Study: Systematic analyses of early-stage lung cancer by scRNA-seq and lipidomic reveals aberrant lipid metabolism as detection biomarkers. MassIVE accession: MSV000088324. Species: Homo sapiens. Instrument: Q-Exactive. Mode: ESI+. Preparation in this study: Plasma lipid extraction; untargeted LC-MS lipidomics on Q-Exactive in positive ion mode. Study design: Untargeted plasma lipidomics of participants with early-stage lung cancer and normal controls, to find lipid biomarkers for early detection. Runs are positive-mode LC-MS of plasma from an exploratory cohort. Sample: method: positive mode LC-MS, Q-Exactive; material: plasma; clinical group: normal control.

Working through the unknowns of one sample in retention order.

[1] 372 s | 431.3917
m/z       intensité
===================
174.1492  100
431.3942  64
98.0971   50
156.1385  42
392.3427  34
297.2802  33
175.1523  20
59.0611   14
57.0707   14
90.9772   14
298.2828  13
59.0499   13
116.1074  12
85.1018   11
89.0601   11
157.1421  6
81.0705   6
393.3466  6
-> Best ion formula, uncertain: C25H52NO4+. The selected precursor is its M+1 isotope peak.

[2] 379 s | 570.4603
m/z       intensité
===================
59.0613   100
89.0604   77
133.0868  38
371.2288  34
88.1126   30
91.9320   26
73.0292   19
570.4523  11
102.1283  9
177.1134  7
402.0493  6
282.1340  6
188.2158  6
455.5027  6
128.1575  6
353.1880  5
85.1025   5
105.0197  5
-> By mass alone: 102.1283 C6H16N+, 89.0604 C4H9O2+, 88.1126 C5H14N+, 85.1025 C6H13+, 73.0292 C3H5O2+, 59.0613 C2H7N2+.

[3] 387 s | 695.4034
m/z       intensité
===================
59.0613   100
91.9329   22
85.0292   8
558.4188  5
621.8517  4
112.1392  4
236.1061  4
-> By mass alone: 85.0292 C4H5O2+, 59.0613 C2H7N2+.

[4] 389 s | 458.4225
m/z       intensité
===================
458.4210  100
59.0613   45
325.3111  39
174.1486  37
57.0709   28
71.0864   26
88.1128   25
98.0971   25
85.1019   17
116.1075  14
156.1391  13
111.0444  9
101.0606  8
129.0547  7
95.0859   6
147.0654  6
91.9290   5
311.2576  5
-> Ion formula C27H56NO4+; adduct and structure open.
Candidates for C27H55NO4 [M+H]+, with the chance of each: CCCCCCCCCCCCCCCCCC(=O)OC(C)CN(CC(C)O)CC(C)O (in silico) 0.12 | other 0.88
Fragment ions: 57.0709 C4H9+ | 71.0864 C5H11+ | 85.1019 C6H13+ | 88.1128 C5H14N+ | 95.0859 C7H11+ | 98.0971 C6H12N+ | 101.0606 C5H9O2+ | 111.0444 C6H7O2+ | 116.1075 C6H14NO+ | 129.0547 C6H9O3+ | 147.0654 C6H11O4+ | 156.1391 C9H18NO+ | 174.1486 C9H20NO2+ | 325.3111 C21H41O2+ | 458.4210 precursor

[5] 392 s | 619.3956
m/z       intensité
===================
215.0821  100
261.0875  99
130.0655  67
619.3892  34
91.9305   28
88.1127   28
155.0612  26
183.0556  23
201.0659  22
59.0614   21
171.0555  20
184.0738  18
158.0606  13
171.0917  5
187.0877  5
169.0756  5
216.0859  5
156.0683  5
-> By mass alone: 130.0655 C9H8N+, 88.1127 C5H14N+, 59.0614 C2H7N2+.

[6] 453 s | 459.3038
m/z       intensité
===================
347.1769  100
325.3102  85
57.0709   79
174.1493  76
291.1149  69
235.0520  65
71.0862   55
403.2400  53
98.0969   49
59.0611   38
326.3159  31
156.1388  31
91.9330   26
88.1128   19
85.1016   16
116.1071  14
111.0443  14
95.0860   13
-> Ion C30H39N2O2+, likely [M+H]+ of C30H38N2O2; structure open. This scan alone may not settle the call.
Candidates for C30H38N2O2 [M+H]+, with the chance of each: Elacestrant, CCNCCc1ccc(CN(CC)c2cc(OC)ccc2C2CCc3cc(O)ccc3C2)cc1 0.26 | other 0.74
Fragment ions: 57.0709 C4H9+ | 59.0611 C2H7N2+ | 71.0862 C5H11+ | 85.1016 C6H13+ | 88.1128 C5H14N+ | 95.0860 C7H11+ | 98.0969 C6H12N+ | 111.0443 C6H7O2+ | 116.1071 C6H14NO+ | 156.1388 C9H18NO+ | 174.1493 C9H20NO2+ | 291.1149 C18H15N2O2+ | 347.1769 C22H23N2O2+ | 403.2400 C26H31N2O2+

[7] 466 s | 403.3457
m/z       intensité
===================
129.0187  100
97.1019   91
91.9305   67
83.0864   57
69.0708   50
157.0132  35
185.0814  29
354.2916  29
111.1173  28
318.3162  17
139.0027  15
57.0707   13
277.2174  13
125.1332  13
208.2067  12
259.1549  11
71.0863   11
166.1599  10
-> By mass alone: 166.1599 C11H20N+, 125.1332 C9H17+, 111.1173 C8H15+, 97.1019 C7H13+, 83.0864 C6H11+, 71.0863 C5H11+, 69.0708 C5H9+, 57.0707 C4H9+.

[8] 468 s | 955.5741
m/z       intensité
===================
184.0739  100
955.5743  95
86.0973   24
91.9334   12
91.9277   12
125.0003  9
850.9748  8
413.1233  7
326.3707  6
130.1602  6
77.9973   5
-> By mass alone: 130.1602 C8H20N+, 86.0973 C5H12N+.

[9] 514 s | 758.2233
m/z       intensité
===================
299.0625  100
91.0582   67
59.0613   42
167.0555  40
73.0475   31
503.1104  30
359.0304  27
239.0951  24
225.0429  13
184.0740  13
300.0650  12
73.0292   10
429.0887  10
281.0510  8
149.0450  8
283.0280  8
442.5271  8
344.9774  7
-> Reads as siloxane background ion.

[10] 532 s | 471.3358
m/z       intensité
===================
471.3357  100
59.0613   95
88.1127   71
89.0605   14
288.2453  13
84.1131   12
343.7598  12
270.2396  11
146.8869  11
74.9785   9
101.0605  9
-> By mass alone: 89.0605 C4H9O2+, 88.1127 C5H14N+, 59.0613 C2H7N2+.

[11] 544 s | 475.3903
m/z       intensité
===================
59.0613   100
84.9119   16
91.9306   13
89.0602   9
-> Candidate ion formulas, none certain: C29H51N2O3+ (52% of fragment height). By mass alone: 89.0602 C4H9O2+, 59.0613 C2H7N2+.

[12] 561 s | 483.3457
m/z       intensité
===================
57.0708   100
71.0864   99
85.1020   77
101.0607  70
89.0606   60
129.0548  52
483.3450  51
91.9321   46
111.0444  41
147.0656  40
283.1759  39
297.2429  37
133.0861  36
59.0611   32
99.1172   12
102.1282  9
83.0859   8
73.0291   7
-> Best ion formula, uncertain: C24H52O7P+. Possibly formed in the source.
Fragment ions: 57.0708 C4H9+ | 71.0864 C5H11+ | 73.0291 C3H5O2+ | 83.0859 C6H11+ | 85.1020 C6H13+ | 99.1172 C7H15+ | 101.0607 C5H9O2+ | 111.0444 C6H7O2+ | 129.0548 C6H9O3+ | 147.0656 C6H11O4+ | 483.3450 precursor

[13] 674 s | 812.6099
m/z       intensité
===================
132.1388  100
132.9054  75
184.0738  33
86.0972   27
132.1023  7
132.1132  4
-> Best ion formula, uncertain: C46H85NO8P+. The selected precursor is its M+2 isotope peak.

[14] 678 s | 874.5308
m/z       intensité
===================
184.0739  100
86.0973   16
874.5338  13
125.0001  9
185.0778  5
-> Best ion formula, uncertain: C48H77NO11P+. Likely class: Glycerophospholipids.
Fragment ions: 86.0973 C5H12N+ | 125.0001 C2H6O4P+ | 184.0739 C5H15NO4P+ | 874.5338 precursor

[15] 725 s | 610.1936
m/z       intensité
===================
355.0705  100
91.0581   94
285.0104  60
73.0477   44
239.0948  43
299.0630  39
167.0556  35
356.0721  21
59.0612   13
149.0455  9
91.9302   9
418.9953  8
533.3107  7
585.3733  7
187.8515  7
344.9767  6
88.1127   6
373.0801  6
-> Reads as siloxane background ion.
